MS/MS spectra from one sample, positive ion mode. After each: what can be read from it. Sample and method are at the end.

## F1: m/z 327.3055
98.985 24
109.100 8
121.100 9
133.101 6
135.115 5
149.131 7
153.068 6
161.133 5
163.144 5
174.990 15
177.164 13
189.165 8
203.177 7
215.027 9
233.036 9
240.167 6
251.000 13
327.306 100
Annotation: By mass alone: 161.133 C12H17+. Elutes at 569 s.

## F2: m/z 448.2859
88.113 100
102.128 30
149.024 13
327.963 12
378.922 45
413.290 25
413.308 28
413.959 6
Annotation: By mass alone: 102.128 C6H16N+, 88.113 C5H14N+. Elutes at 775 s.

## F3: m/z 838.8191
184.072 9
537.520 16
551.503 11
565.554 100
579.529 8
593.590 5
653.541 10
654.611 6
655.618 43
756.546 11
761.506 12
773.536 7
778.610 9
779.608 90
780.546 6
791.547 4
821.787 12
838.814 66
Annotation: The ion is C53H108NO5+. A better scan would help confirm this. Elutes at 672 s.

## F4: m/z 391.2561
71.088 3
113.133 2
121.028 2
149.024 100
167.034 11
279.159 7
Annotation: Formula candidates: C22H35N2O4+ (87% of fragment height). Elutes at 677 s.

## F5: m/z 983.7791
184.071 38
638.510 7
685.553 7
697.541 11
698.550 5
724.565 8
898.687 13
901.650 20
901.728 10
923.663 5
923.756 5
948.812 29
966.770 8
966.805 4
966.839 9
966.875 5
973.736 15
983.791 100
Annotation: Ion formula probably C56H108N2O9P+. Elutes at 594 s.

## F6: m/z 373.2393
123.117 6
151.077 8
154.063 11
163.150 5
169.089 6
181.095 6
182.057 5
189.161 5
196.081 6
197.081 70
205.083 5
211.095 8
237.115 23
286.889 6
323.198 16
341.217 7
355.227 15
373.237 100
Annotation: Ion formula probably C23H33O4+. A better scan would help confirm this. (p = 0.81). Elutes at 569 s.
Fragment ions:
- 123.117: C9H15+
- 154.063: C8H10O3+•
- 197.081: C10H13O4+
- 355.227: C23H31O3+ loss of H2O
- 373.237: C23H33O4+ (precursor)

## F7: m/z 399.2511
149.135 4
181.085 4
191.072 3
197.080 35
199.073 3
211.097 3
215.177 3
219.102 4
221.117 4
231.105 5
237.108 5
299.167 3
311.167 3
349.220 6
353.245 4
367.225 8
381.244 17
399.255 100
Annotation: The ion is C25H35O4+. A better scan would help confirm this. (p = 0.92). Elutes at 562 s.
Chance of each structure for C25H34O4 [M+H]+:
- COC1=C(OC)C(=O)C(CCCCCCCCCCc2ccccc2)=C(C)C1=O: 0.38
- none of these: 0.62
Fragment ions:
- 191.072: C11H11O3+
- 197.080: C10H13O4+
- 211.097: C11H15O4+
- 219.102: C13H15O3+
- 221.117: C13H17O3+
- 311.167: C20H23O3+ loss of C5H12O
- 381.244: C25H33O3+ loss of H2O
- 399.255: C25H35O4+ (precursor)

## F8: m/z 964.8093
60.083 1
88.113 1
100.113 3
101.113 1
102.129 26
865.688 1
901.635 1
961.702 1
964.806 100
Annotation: By mass alone: 102.129 C6H16N+, 100.113 C6H14N+. Elutes at 598 s.

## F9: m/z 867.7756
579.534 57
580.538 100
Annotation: The ion is C55H104NaO5+. This ion alone may not settle the call. Elutes at 658 s.

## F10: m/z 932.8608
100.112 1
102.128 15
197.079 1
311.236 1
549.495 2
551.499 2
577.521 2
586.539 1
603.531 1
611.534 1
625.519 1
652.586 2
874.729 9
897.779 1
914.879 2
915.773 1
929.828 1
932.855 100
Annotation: By mass alone: 102.128 C6H16N+, 100.112 C6H14N+. Elutes at 619 s.

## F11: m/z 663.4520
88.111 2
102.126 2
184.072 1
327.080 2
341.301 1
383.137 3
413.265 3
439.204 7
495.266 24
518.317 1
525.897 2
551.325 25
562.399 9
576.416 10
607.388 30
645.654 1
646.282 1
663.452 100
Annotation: Ion formula probably C42H64O4P+. The call may need more than this one scan. Elutes at 939 s.

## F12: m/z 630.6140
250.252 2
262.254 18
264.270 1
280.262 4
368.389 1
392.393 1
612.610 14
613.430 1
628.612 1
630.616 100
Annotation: Likely formula C42H81NO3 ([M+H-H2O]+, ion C42H80NO2+). A better scan would help confirm this. (p = 0.71). Elutes at 580 s.
Fragment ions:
- 250.252: C17H32N+
- 262.254: C18H32N+
- 280.262: C18H34NO+
- 368.389: C24H50NO+
- 612.610: C42H78NO+ loss of H2O
- 630.616: C42H80NO2+ (precursor)

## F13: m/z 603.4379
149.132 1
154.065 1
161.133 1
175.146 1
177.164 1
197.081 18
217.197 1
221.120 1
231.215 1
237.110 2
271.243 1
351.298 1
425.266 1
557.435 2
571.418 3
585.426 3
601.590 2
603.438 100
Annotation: By mass alone: 161.133 C12H17+. Formula candidates: C38H60NaO4+ (79% of fragment height). Elutes at 562 s.

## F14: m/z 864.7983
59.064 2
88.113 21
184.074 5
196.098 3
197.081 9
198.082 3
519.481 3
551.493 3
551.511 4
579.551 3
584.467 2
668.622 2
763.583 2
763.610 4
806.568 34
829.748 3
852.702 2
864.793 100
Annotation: Ion formula probably C54H106NO6+. A better scan would help confirm this. Elutes at 606 s.

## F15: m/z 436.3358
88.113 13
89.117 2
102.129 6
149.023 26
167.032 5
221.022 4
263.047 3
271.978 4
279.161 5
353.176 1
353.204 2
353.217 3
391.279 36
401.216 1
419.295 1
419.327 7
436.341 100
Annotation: Precursor loses C2H7N to 391.279. By mass alone: 88.113 C5H14N+. Elutes at 907 s.

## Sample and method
Source: Mus musculus
Material: kidney
Genotype: db/m
Health: control
Enos background: +/+
Project: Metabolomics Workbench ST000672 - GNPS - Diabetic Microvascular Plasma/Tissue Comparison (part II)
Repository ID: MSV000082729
